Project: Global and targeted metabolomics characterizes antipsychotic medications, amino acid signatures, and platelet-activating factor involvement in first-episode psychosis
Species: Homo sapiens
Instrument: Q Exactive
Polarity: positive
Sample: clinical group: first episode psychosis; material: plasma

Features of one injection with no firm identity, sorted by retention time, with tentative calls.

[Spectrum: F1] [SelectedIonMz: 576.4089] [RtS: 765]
57.070|100 [C4H9+], 89.060|74 [C4H9O2+], 576.412|68 [precursor], 133.086|68 [C6H13O3+], 277.216|26 [C18H29O2+],
165.091|19 [C10H13O2+], 177.112|10 [C8H17O4+], 91.054|10 [C7H7+], 121.065|9 [C8H9O+], 233.190|7 [C16H25O+],
91.922|6, 117.070|5 [C9H9+], 559.387|5 [C30H55O9+], 252.805|5
-> [M+NH4]+ of C30H54O9; best candidate, uncertain: Anapoe-X-114, CC(C)(C)CC(C)(C)c1ccc(OCCOCCOCCOCCOCCOCCOCCOCCO)cc1.
Structure candidates for C30H54O9 [M+NH4]+, most likely first: Anapoe-X-114, CC(C)(C)CC(C)(C)c1ccc(OCCOCCOCCOCCOCCOCCOCCOCCO)cc1 0.51; CCCCCCCCc1ccc(OCCOCCOCCOCCOCCOCCOCCOCCO)cc1 0.11; something else 0.38

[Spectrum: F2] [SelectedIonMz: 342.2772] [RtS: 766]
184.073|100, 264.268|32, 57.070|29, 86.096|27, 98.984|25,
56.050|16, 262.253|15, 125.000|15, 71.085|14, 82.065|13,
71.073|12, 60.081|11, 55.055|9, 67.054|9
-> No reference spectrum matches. Formula: undetermined. By mass alone: 86.096 C5H12N+, 82.065 C5H8N+, 71.085 C5H11+, 67.054 C5H7+, 60.081 C3H10N+, 57.070 C4H9+, 56.050 C3H6N+, 55.055 C4H7+.

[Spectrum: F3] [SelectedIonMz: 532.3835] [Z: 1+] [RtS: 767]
57.070|100 [C4H9+ (piece *C(C)(C)C)], 89.060|82, 532.383|68 [precursor], 133.086|55, 91.054|22 [C7H7+],
121.065|21 [C8H9O+], 165.091|19 [C10H13O2+], 277.216|17 [C18H29O2+ (piece *CCOCCOc1ccc(C(C)(C)CC(C)(C)C)cc1)], 233.190|9 [C16H25O+ (piece *CCOc1ccc(C(C)(C)CC(C)(C)C)cc1)], 177.112|8,
515.361|7, 147.081|7 [C10H11O+], 117.070|5 [C9H9+], 306.989|4
-> [M+NH4]+ of C28H50O8, probably CC(C)(C)CC(C)(C)c1ccc(OCCOCCOCCOCCOCCOCCOCCO)cc1. Likely class: Benzene and substituted derivatives.
Structure candidates for C28H50O8 [M+NH4]+, most likely first: CC(C)(C)CC(C)(C)c1ccc(OCCOCCOCCOCCOCCOCCOCCO)cc1 0.76; something else 0.24

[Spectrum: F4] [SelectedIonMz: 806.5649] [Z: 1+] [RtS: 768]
184.073|100 [C5H15NO4P+], 86.096|69 [C5H12N+], 125.000|36 [C2H6O4P+], 60.081|14 [C3H10N+], 806.566|13 [precursor],
71.073|11, 98.984|7 [H4O4P+], 67.054|5 [C5H7+], 146.982|4, 104.107|3,
185.077|3, 81.070|3, 79.054|3, 57.070|3
-> Likely the lipid PC 38:6 (C46H80NO8P, [M+H]+).

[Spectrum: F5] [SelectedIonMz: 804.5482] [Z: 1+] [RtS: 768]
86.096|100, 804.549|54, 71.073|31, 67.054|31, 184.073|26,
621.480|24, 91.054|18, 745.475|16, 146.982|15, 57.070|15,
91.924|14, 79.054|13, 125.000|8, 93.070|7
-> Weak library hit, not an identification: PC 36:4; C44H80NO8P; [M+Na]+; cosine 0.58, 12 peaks. Formula: undetermined. Neutral losses: C3H9N to 745.475. By mass alone: 93.070 C7H9+, 91.054 C7H7+, 86.096 C5H12N+, 79.054 C6H7+, 67.054 C5H7+, 57.070 C4H9+.

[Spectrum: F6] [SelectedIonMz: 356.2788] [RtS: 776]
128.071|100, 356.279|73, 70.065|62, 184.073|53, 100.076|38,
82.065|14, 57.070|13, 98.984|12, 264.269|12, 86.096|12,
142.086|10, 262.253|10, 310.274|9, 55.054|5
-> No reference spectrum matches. Formula: undetermined. By mass alone: 142.086 C7H12NO2+, 86.096 C5H12N+, 82.065 C5H8N+, 70.065 C4H8N+, 57.070 C4H9+, 55.054 C4H7+.

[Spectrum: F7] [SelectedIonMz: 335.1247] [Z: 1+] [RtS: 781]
335.125|100 [precursor], 65.039|11 [C5H5+], 91.054|3 [C7H7+], 184.074|3 [C9H12O4+•], 314.917|2,
80.105|2, 53.002|2 [C3HO+]
-> Tentatively Benzyl butyl phthalate, CCCCOC(=O)c1ccccc1C(=O)OCc1ccccc1 or a related isomer (C19H20O4, [M+Na]+).
Structure candidates for C19H20O4 [M+Na]+, most likely first: Benzyl butyl phthalate, CCCCOC(=O)c1ccccc1C(=O)OCc1ccccc1 0.55; something else 0.45

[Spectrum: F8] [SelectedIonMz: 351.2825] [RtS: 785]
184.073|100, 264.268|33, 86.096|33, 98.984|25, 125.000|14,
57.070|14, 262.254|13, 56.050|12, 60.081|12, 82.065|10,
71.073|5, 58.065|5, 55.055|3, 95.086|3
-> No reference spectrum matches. Formula: undetermined. By mass alone: 86.096 C5H12N+, 82.065 C5H8N+, 60.081 C3H10N+, 57.070 C4H9+, 56.050 C3H6N+.
